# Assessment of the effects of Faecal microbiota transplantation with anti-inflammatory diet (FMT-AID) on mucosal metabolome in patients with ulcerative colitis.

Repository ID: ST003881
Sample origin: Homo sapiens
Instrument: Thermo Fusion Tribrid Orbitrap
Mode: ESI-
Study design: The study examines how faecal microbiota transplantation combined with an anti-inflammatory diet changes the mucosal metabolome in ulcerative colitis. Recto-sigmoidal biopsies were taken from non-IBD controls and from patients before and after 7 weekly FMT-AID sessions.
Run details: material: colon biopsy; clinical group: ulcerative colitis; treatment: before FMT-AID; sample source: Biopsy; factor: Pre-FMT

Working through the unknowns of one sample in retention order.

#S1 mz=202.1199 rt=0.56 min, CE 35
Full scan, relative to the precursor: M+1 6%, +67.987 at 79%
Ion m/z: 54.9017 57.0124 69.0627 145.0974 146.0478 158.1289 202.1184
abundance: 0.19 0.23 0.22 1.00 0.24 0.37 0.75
ion: - - - [C6H13N2O2- (loss of C2H3NO)] - [C7H16N3O- (loss of CO2)] [precursor]
Result: Likely formula C8H17N3O3 ([M-H]-, ion C8H16N3O3-). (p = 0.75).
Possible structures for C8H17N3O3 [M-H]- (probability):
- GK dipeptide, NCCCCC(NC(=O)CN)C(=O)O (0.39)
- 5-(methylcarbamoylamino)pentylcarbamic acid, CNC(=O)NCCCCCNC(=O)O (0.05)
- not listed (0.56)

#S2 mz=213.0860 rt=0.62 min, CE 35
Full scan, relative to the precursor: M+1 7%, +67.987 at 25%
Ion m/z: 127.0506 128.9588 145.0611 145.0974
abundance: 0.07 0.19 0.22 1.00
ion: [C5H7N2O2- (loss of C2H7NaO2)] - [C5H9N2O3- (loss of C2H5NaO)] [C6H13N2O2- (loss of CHNaO2)]
Result: Likely formula C6H14N2O2 ([M-H+HCOONa]-, ion C7H14N2NaO4-). This ion alone may not settle the call. (p = 0.82)

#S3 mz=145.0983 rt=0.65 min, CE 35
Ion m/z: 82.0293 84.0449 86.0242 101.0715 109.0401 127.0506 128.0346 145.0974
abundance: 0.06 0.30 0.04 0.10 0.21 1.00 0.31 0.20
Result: Likely formula C6H14N2O2 ([M-H]-, ion C6H13N2O2-). Much of the strong signal is not assigned to this ion. The spectrum may be mixed.

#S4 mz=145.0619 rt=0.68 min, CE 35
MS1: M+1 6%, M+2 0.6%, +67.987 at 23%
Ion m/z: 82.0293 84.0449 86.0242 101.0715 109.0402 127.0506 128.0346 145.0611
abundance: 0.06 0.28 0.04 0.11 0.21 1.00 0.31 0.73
ion: [C4H4NO- (loss of CH5NO2)] [C4H6NO- (loss of CH3NO2)] - [C4H9N2O- (loss of CO2)] [C5H5N2O- (loss of 2 H2O)] [C5H7N2O2- (loss of H2O)] [C5H6NO3- (loss of NH3)] [precursor]
Result: [M-H]- of C5H10N2O3, probably Glutamine, NC(=O)CCC(N)C(=O)O. Likely class: Carboxylic acids and derivatives. (p = 0.85).
Possible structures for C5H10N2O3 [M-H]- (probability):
- Glutamine, NC(=O)CCC(N)C(=O)O (0.85)
- not listed (0.15)

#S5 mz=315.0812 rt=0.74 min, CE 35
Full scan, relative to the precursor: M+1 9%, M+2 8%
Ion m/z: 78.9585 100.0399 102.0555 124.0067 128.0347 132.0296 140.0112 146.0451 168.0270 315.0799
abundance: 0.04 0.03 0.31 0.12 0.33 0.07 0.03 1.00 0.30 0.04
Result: No formula scored well. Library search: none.

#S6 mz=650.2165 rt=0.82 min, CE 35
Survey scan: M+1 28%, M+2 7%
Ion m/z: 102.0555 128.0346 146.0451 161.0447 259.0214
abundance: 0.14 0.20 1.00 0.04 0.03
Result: Ranked ion formulas (unconfirmed): C34H37NO10P- (score 0.34, explains 100%). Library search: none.

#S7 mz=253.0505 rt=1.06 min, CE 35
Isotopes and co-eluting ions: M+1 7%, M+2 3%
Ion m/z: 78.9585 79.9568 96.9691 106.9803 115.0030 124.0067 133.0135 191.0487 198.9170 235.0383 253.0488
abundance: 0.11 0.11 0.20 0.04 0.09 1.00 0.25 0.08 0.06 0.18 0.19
ion: - - - [C2H3O3S-] [C4H3O4-] [C2H6NO3S- taurine] [C4H5O5-] [C6H11N2O3S- (loss of CH2O3)] - [C7H11N2O5S- (loss of H2O)] [precursor]
Result: [M-H]- of C7H14N2O6S, probably Glutaurine, NC(CCC(=O)NCCS(=O)(=O)O)C(=O)O. Likely class: Carboxylic acids and derivatives. (p = 0.79).
Possible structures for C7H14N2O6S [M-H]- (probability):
- Glutaurine, NC(CCC(=O)NCCS(=O)(=O)O)C(=O)O (0.79)
- not listed (0.21)

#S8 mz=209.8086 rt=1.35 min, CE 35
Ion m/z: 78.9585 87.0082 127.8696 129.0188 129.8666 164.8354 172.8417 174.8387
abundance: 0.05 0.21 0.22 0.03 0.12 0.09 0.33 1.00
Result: Likely inorganic or metal-containing ion. (p = 0.80)

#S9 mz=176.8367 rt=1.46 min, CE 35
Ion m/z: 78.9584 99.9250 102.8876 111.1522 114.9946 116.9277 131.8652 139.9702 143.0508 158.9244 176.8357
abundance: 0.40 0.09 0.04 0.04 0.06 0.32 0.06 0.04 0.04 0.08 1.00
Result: Likely inorganic or metal-containing ion. (p = 0.80)

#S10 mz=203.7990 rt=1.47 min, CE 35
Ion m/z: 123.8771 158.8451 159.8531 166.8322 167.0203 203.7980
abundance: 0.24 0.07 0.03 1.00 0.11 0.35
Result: Likely inorganic or metal-containing ion. (p = 0.80)

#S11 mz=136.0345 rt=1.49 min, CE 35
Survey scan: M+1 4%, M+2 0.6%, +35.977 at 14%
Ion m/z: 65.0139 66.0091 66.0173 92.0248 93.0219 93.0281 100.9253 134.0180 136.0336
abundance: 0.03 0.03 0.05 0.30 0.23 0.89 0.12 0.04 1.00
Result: Ion formula C5H3N4O-; adduct and structure open. The selected precursor is its M+1 isotope peak.

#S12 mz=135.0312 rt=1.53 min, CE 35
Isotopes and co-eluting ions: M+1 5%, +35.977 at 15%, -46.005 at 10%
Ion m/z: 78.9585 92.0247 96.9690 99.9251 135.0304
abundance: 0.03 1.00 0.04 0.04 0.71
ion: - [C4H2N3- (loss of HNCO)] - - [precursor]
Result: Ion formula C5H3N4O-; adduct and structure open. Likely class: Imidazopyrimidines. A better scan would help confirm this. (p = 0.98)

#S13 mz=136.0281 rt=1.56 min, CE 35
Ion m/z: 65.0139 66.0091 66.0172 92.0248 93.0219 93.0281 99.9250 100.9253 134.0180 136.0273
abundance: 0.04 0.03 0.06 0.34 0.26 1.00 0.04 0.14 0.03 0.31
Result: No formula scored well. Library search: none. The spectrum may be mixed.

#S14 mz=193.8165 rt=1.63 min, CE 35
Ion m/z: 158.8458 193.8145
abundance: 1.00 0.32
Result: Likely inorganic or metal-containing ion. A better scan would help confirm this. (p = 0.75)

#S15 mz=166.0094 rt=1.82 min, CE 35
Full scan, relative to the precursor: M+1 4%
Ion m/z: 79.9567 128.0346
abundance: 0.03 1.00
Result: Ion formula C5H7ClNO3-; adduct and structure open. The selected precursor is its M+2 isotope peak. (p = 0.91)
